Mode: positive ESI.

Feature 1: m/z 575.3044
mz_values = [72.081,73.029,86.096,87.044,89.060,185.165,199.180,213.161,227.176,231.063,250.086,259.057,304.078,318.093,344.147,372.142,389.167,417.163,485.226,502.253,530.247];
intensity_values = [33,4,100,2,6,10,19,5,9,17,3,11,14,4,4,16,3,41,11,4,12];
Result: Neutral losses: C2H7N to 530.247. By mass alone: 89.060 C4H9O2+, 86.096 C5H12N+, 72.081 C4H10N+. Often a marker: 86.096 (leucine or isoleucine immonium); isomers are possible. Retention time: 7.5 min.

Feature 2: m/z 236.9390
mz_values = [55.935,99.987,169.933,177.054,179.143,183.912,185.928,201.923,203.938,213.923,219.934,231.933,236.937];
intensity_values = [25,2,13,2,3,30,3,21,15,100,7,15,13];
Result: Reads as inorganic or metal-containing ion. Confidence 0.80. Retention time: 7.4 min.

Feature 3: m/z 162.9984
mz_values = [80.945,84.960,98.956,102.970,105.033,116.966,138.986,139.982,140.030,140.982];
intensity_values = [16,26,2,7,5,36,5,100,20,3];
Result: Reads as inorganic or metal-containing ion. Confidence 0.80. Retention time: 7.3 min.

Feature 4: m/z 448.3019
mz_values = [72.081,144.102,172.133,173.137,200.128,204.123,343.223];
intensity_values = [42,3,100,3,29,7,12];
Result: C21H42N3O7+; most likely C21H38N2O7 as [M+NH4]+. No structure assigned. Confidence 0.70. Retention time: 7.2 min.
Peak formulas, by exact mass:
  72.081 C4H10N+
  172.133 C9H18NO2+
  200.128 C10H18NO3+
  204.123 C9H18NO4+
  343.223 C17H31N2O5+

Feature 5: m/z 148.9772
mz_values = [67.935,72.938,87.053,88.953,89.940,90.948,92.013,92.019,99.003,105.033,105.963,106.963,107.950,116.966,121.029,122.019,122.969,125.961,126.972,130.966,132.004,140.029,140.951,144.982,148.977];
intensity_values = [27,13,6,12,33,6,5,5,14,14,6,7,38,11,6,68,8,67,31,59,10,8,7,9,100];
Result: Reads as inorganic or metal-containing ion. Confidence 0.80. Retention time: 7.4 min.

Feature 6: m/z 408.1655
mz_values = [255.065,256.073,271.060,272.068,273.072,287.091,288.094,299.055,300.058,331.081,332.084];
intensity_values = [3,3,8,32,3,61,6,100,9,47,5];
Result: C20H26NO8+; most likely C20H22O8 as [M+NH4]+. No structure assigned. Class: Benzene and substituted derivatives. Confidence 0.98. Retention time: 7.2 min.
Possible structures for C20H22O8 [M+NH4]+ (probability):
  0.20 CCCOC(=O)c1c(O)cc(C)cc1Oc1c(OC)cc(O)cc1C(=O)OC (in silico)
  0.80 none of these
Peak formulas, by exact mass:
  272.068 C15H12O5+•
  287.091 C16H15O5+
  331.081 C17H15O7+

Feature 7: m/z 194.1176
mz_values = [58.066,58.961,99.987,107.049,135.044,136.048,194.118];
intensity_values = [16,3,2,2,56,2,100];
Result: [M]+ of C11H16NO2; best candidate, uncertain: (4-carboxyphenyl)methyl-trimethylazanium, C[N+](C)(C)Cc1ccc(C(=O)O)cc1. Confidence 0.58. Retention time: 7.2 min.
Possible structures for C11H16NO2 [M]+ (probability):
  0.58 (4-carboxyphenyl)methyl-trimethylazanium, C[N+](C)(C)Cc1ccc(C(=O)O)cc1
  0.06 (3-carboxyphenyl)methyl-trimethylazanium, C[N+](C)(C)Cc1cccc(C(=O)O)c1
  0.36 none of these
Peak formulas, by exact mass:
  58.066 C3H8N+
  135.044 C8H7O2+
  194.118 C11H16NO2+ (precursor)

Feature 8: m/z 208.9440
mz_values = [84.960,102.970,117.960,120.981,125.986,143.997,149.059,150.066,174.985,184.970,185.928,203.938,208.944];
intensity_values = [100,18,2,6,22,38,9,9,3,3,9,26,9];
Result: Reads as inorganic or metal-containing ion. Confidence 0.80. Retention time: 7.3 min.

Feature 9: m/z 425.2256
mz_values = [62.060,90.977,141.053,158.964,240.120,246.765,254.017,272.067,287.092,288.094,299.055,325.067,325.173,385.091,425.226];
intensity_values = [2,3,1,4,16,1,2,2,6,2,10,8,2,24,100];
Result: Composition C19H34N2NaO7+; not identified further. Another ion of the same compound would help confirm this. Retention time: 7.2 min.

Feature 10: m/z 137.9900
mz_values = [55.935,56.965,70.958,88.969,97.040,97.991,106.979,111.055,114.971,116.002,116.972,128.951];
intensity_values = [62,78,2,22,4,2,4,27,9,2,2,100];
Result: Reads as inorganic or metal-containing ion. Confidence 0.80. Retention time: 7.3 min.

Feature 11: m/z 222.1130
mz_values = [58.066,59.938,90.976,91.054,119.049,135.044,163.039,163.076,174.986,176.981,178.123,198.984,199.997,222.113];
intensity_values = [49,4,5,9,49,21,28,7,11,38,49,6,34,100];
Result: Tentative composition C12H16NO3+. Confidence 0.77. Retention time: 7.3 min.
Peak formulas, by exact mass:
  58.066 C3H8N+
  91.054 C7H7+
  119.049 C8H7O+
  135.044 C8H7O2+
  163.039 C9H7O3+
  163.076 C10H11O2+
  178.123 C11H16NO+
  222.113 C12H16NO3+ (precursor)

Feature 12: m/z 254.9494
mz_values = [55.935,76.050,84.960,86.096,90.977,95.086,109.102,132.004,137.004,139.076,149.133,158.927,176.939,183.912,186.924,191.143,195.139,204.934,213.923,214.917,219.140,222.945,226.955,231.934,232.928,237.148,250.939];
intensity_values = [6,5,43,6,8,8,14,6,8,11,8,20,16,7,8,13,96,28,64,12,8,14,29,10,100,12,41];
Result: Reads as inorganic or metal-containing ion. Confidence 0.80. Retention time: 7.6 min.

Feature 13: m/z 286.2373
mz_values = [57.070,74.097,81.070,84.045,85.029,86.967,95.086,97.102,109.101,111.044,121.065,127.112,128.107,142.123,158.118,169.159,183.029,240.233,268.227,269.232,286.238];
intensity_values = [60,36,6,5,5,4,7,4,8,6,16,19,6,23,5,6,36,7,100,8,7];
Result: A weak lead: FA 12:1;O2 amide of isobutylamine, C16H31NO3, [M+H]+. Confidence 0.72. Retention time: 7.4 min.
Peak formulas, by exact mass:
  57.070 C4H9+
  74.097 C4H12N+
  81.070 C6H9+
  84.045 C4H6NO+
  85.029 C4H5O2+
  95.086 C7H11+
  97.102 C7H13+
  109.101 C8H13+
  111.044 C6H7O2+
  121.065 C8H9O+
  127.112 C8H15O+
  128.107 C7H14NO+
  142.123 C8H16NO+
  158.118 C8H16NO2+
  169.159 C11H21O+
  240.233 C15H30NO+
  268.227 C16H30NO2+
  286.238 C16H32NO3+ (precursor)

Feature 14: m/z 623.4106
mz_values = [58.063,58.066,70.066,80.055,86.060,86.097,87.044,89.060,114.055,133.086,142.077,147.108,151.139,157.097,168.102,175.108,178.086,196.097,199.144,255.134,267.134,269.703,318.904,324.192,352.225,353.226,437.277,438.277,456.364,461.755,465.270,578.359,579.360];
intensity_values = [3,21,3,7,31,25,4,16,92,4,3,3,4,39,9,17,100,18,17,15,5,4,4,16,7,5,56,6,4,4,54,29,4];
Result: C31H55N6O7+; most likely C31H51N5O7 as [M+NH4]+. No structure assigned. Confidence 0.79. Retention time: 7.2 min.
Peak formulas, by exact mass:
  58.066 C3H8N+
  86.060 C4H8NO+
  86.097 C5H12N+
  87.044 C4H7O2+
  114.055 C5H8NO2+
  157.097 C7H13N2O2+
  168.102 C9H14NO2+
  175.108 C7H15N2O3+
  178.086 C10H12NO2+
  196.097 C10H14NO3+
  199.144 C10H19N2O2+
  324.192 C16H26N3O4+
  437.277 C22H37N4O5+
  465.270 C23H37N4O6+

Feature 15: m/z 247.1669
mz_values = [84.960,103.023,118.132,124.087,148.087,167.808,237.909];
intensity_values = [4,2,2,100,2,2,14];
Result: Tentative composition C12H19N6+. Confidence 0.89. Retention time: 7.4 min.
Peak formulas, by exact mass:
  124.087 C6H10N3+

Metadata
MS platform: Q-Exactive plus
Run type: standard
Material: NIH standard mixture
Method: MS1 resolution 17K, TOP4
Dose: concentration level 2
Project: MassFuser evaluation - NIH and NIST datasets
